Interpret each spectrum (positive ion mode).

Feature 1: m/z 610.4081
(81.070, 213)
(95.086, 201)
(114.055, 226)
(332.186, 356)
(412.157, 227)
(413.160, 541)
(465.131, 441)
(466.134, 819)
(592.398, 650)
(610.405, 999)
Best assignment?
Losses from the precursor: H2O to 592.398. Fragments with one fitting formula: 114.055 C5H8NO2+, 95.086 C7H11+, 81.070 C6H9+. Observed at 505 s.

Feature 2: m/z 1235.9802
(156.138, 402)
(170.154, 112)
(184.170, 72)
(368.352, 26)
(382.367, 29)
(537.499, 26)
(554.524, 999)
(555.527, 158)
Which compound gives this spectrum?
Fragments with one fitting formula: 170.154 C10H20NO+, 156.138 C9H18NO+. Observed at 484 s.

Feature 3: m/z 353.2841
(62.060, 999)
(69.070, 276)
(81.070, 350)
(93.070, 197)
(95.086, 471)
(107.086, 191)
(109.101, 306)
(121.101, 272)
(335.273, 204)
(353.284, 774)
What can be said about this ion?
Best ion formula, uncertain: C25H37O+. This ion alone may not settle the call. Confidence 0.74. Observed at 499 s.
Peak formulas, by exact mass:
- 69.070 = C5H9+
- 81.070 = C6H9+
- 93.070 = C7H9+
- 95.086 = C7H11+
- 107.086 = C8H11+
- 109.101 = C8H13+
- 335.273 = C25H35+ (loss of H2O)
- 353.284 = precursor

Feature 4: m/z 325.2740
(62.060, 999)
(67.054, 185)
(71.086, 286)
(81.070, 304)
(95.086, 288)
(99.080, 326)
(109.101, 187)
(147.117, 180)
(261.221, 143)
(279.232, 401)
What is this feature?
Ion formula C20H37O3+; adduct and structure open. Class: Fatty Acyls. Confidence 0.99. Observed at 501 s.
Peak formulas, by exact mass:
- 67.054 = C5H7+
- 71.086 = C5H11+
- 81.070 = C6H9+
- 95.086 = C7H11+
- 99.080 = C6H11O+
- 109.101 = C8H13+
- 147.117 = C11H15+
- 261.221 = C18H29O+ (loss of C2H8O2)
- 279.232 = C18H31O2+ (loss of C2H6O)

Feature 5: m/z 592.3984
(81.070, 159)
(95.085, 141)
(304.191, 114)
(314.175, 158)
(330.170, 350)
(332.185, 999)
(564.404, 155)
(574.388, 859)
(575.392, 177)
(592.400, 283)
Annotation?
Losses from the precursor: H2O to 574.388, CO to 564.404. Formula candidates: C37H54NO5+ (score 0.88, explains 87%). If C37H54NO5+: main product ions: 574.388 C37H52NO4+, 564.404 C36H54NO4+, 332.185 C19H26NO4+, 330.170 C19H24NO4+, 314.175 C19H24NO3+, 304.191 C18H26NO3+, 95.085 C7H11+, 81.070 C6H9+. Observed at 515 s.

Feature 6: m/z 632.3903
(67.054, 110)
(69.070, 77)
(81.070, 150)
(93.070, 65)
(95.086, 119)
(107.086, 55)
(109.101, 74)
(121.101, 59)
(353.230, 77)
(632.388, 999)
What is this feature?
Formula candidates: C34H54N3O8+ (score 0.64, explains 100%). If C34H54N3O8+: fragment formulas: 109.101 C8H13+, 107.086 C8H11+, 95.086 C7H11+, 93.070 C7H9+, 81.070 C6H9+, 69.070 C5H9+, 67.054 C5H7+. Observed at 516 s.

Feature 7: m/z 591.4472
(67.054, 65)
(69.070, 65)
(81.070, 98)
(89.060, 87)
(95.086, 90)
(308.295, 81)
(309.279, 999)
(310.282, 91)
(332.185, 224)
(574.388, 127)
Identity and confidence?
C32H63O9+; most likely C32H62O9 as [M+H]+. No structure assigned. Confidence 0.77. Observed at 510 s.
Peak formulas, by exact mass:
- 67.054 = C5H7+
- 69.070 = C5H9+
- 81.070 = C6H9+
- 95.086 = C7H11+
- 309.279 = C20H37O2+
Ranked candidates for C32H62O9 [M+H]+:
- CCCCCCCCC=CCCCCCCCC(=O)OCCOCCOCCOCCOCCOCCOCCO (in silico), p=0.20
- not listed, p=0.80

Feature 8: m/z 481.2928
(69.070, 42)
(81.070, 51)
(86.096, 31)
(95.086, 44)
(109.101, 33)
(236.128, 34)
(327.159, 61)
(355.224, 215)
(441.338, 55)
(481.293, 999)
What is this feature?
Fragments with one fitting formula: 109.101 C8H13+, 95.086 C7H11+, 86.096 C5H12N+, 81.070 C6H9+, 69.070 C5H9+. Observed at 499 s.

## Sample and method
Sample origin: Alternaria
Mass spectrometer: Q Exactive
Study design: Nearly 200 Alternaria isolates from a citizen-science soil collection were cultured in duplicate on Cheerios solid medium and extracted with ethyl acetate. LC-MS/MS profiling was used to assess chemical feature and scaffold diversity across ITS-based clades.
Time: 3 weeks
Material: fungal culture extract
Extract: ethyl acetate
Method: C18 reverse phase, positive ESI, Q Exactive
Dataset: Chemical and Genetic Fungal Diversity
